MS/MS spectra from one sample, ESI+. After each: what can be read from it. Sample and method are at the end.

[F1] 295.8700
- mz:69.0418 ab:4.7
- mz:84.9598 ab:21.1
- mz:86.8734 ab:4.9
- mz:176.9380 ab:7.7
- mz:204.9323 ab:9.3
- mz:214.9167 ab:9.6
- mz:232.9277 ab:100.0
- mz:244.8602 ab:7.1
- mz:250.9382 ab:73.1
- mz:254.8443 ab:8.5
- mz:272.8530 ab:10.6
Likely inorganic or metal-containing ion. Estimated probability 0.80. RT 12.1 min.

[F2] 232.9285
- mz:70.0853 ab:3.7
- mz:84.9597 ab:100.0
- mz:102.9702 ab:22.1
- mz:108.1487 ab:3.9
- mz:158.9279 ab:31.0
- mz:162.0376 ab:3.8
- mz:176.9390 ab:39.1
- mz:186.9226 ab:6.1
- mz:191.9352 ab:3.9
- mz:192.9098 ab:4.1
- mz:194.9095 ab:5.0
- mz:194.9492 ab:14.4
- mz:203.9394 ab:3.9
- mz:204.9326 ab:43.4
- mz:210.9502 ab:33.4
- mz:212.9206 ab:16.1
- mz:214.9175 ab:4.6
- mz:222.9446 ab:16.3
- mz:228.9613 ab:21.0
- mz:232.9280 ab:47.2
Likely inorganic or metal-containing ion. Estimated probability 0.80. RT 12.2 min.

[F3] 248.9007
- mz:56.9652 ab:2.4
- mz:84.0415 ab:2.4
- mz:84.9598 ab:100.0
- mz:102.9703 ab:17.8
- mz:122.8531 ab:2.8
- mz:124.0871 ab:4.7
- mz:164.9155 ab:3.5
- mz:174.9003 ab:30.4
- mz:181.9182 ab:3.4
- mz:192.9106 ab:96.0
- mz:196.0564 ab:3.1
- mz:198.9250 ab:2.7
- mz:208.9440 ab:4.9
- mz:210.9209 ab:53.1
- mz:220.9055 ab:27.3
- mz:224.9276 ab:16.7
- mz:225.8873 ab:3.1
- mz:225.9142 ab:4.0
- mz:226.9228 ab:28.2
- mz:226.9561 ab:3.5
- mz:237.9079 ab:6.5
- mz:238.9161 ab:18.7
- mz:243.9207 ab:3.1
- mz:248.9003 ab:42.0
Likely inorganic or metal-containing ion. Estimated probability 0.80. RT 12.2 min.

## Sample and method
Instrument: Q Exactive
Material: cholic acid conjugated with Ile
Run type: standard
Data set: ONR Primary Bile acids
Keywords: GNPS, Metabolomics, Bile acids
